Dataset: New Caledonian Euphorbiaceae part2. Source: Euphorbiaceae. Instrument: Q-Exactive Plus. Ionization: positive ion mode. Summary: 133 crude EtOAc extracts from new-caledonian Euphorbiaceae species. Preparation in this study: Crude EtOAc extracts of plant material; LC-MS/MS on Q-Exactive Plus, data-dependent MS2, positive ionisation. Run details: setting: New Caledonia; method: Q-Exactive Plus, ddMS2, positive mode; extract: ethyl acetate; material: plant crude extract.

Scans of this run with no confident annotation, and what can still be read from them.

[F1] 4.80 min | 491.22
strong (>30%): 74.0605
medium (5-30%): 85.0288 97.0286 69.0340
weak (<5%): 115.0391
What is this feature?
Small ions: 97.0286 C5H5O2+, 85.0288 C4H5O2+, 74.0605 C3H8NO+, 69.0340 C4H5O+. Formula: undetermined. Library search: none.

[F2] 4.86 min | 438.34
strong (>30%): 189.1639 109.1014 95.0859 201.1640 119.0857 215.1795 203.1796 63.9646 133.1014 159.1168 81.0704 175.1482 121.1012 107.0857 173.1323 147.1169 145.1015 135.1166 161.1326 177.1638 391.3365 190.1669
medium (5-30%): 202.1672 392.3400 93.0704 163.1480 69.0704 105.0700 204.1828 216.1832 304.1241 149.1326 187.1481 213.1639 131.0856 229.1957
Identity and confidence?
Small ions: 173.1323 C13H17+, 163.1480 C12H19+, 161.1326 C12H17+, 159.1168 C12H15+, 149.1326 C11H17+, 147.1169 C11H15+, 145.1015 C11H13+, 135.1166 C10H15+, 133.1014 C10H13+, 131.0856 C10H11+, 119.0857 C9H11+, 109.1014 C8H13+, 107.0857 C8H11+, 105.0700 C8H9+, 95.0859 C7H11+, 93.0704 C7H9+, 81.0704 C6H9+, 69.0704 C5H9+. Formula: undetermined. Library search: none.

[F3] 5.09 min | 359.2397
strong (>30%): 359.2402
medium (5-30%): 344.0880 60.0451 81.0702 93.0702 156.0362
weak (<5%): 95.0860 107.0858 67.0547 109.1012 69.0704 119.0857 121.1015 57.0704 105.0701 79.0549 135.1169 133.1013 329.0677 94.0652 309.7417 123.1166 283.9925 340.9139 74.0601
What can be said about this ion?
Small ions: 135.1169 C10H15+, 133.1013 C10H13+, 123.1166 C9H15+, 119.0857 C9H11+, 109.1012 C8H13+, 107.0858 C8H11+, 105.0701 C8H9+, 95.0860 C7H11+, 94.0652 C6H8N+, 93.0702 C7H9+, 81.0702 C6H9+, 79.0549 C6H7+, 74.0601 C3H8NO+, 69.0704 C5H9+, 67.0547 C5H7+, 57.0704 C4H9+. Formula: undetermined. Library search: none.

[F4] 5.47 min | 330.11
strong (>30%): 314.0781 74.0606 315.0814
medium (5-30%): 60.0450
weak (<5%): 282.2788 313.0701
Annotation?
Small ions: 74.0606 C3H8NO+, 60.0450 C2H6NO+. Formula: undetermined. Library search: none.

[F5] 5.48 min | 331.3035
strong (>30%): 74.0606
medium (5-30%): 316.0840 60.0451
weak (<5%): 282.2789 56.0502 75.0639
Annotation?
Ion formula probably C19H40NO3+. The selected precursor is its M+1 isotope peak.

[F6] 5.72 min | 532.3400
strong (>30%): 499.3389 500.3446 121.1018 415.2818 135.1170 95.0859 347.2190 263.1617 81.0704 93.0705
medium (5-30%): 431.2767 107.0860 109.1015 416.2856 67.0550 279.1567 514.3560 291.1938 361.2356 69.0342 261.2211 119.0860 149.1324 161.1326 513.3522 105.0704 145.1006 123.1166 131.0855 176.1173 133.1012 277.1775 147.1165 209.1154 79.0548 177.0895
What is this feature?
Small ions: 161.1326 C12H17+, 149.1324 C11H17+, 135.1170 C10H15+, 133.1012 C10H13+, 131.0855 C10H11+, 123.1166 C9H15+, 119.0860 C9H11+, 109.1015 C8H13+, 107.0860 C8H11+, 105.0704 C8H9+, 95.0859 C7H11+, 93.0705 C7H9+, 81.0704 C6H9+, 79.0548 C6H7+, 69.0342 C4H5O+. Formula: undetermined. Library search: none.

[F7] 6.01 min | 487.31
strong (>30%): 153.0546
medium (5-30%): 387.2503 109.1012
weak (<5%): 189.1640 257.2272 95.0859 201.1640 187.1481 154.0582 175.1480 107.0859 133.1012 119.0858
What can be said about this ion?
Small ions: 153.0546 C8H9O3+, 109.1012 C8H13+. Formula: undetermined. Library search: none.

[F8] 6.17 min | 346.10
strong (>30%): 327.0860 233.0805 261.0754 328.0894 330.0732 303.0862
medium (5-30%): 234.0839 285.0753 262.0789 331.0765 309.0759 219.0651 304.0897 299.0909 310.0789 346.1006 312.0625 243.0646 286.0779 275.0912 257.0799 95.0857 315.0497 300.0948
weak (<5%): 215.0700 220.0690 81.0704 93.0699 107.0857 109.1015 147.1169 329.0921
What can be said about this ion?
Reads as metal adduct ion.

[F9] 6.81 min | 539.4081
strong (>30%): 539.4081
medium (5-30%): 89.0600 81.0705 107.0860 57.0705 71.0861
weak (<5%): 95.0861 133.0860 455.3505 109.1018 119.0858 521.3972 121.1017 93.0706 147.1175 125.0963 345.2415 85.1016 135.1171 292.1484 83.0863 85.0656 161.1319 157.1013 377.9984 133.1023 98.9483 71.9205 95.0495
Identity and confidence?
Small ions: 157.1013 C12H13+, 147.1175 C11H15+, 135.1171 C10H15+, 133.0860 C6H13O3+, 125.0963 C8H13O+, 119.0858 C9H11+, 109.1018 C8H13+, 107.0860 C8H11+, 95.0861 C7H11+, 95.0495 C6H7O+, 93.0706 C7H9+, 89.0600 C4H9O2+, 85.1016 C6H13+, 81.0705 C6H9+, 71.0861 C5H11+, 57.0705 C4H9+. Possible markers: 133.0860 (polyethylene glycol unit), 89.0600 (polyethylene glycol unit). Formula: undetermined. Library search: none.

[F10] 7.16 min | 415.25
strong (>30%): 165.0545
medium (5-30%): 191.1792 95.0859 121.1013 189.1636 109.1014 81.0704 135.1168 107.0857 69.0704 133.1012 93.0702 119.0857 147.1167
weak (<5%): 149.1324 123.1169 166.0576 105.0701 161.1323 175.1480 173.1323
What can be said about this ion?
Small ions: 147.1167 C11H15+, 135.1168 C10H15+, 133.1012 C10H13+, 119.0857 C9H11+, 109.1014 C8H13+, 107.0857 C8H11+, 95.0859 C7H11+, 93.0702 C7H9+, 81.0704 C6H9+, 69.0704 C5H9+. Formula: undetermined. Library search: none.

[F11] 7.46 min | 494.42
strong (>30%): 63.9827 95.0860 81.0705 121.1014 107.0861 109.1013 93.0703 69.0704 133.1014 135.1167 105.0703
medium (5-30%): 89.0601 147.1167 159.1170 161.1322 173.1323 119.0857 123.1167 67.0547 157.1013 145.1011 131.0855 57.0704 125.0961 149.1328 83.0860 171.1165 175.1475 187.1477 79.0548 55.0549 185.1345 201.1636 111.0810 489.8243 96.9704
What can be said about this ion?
Small ions: 173.1323 C13H17+, 159.1170 C12H15+, 157.1013 C12H13+, 149.1328 C11H17+, 147.1167 C11H15+, 145.1011 C11H13+, 135.1167 C10H15+, 133.1014 C10H13+, 131.0855 C10H11+, 125.0961 C8H13O+, 123.1167 C9H15+, 119.0857 C9H11+, 111.0810 C7H11O+, 109.1013 C8H13+, 107.0861 C8H11+, 105.0703 C8H9+, 95.0860 C7H11+, 93.0703 C7H9+, 89.0601 C4H9O2+, 83.0860 C6H11+, 81.0705 C6H9+, 79.0548 C6H7+, 69.0704 C5H9+, 67.0547 C5H7+, 57.0704 C4H9+, 55.0549 C4H7+. Possible markers: 89.0601 (polyethylene glycol unit). Formula: undetermined. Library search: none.

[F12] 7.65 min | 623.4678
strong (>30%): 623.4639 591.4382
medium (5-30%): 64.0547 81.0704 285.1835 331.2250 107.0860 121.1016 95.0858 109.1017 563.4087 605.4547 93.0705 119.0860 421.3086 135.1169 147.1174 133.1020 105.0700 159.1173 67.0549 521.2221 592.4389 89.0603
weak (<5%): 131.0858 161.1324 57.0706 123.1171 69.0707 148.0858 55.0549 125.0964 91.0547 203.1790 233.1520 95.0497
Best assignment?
Small ions: 161.1324 C12H17+, 159.1173 C12H15+, 147.1174 C11H15+, 135.1169 C10H15+, 133.1020 C10H13+, 131.0858 C10H11+, 125.0964 C8H13O+, 123.1171 C9H15+, 119.0860 C9H11+, 109.1017 C8H13+, 107.0860 C8H11+, 105.0700 C8H9+, 95.0858 C7H11+, 95.0497 C6H7O+, 93.0705 C7H9+, 91.0547 C7H7+, 89.0603 C4H9O2+, 81.0704 C6H9+, 67.0549 C5H7+, 55.0549 C4H7+. Possible markers: 89.0603 (polyethylene glycol unit). Formula: undetermined. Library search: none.

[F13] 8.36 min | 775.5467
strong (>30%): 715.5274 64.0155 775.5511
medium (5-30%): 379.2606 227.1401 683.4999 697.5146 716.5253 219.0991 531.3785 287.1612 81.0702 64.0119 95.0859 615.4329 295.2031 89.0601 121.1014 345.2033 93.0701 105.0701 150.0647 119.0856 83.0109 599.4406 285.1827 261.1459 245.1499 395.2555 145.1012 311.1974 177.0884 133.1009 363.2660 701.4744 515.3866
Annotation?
Small ions: 145.1012 C11H13+, 119.0856 C9H11+, 105.0701 C8H9+, 95.0859 C7H11+, 93.0701 C7H9+, 89.0601 C4H9O2+, 81.0702 C6H9+. Possible markers: 89.0601 (polyethylene glycol unit). Formula: undetermined. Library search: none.

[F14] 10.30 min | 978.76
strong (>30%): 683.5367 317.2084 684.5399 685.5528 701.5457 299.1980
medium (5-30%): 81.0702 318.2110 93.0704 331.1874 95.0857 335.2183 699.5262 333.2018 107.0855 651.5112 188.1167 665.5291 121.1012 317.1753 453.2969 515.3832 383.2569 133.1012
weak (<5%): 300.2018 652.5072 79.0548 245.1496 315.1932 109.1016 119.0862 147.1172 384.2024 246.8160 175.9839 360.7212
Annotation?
Small ions: 133.1012 C10H13+, 107.0855 C8H11+, 95.0857 C7H11+, 93.0704 C7H9+, 81.0702 C6H9+. Formula: undetermined. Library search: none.
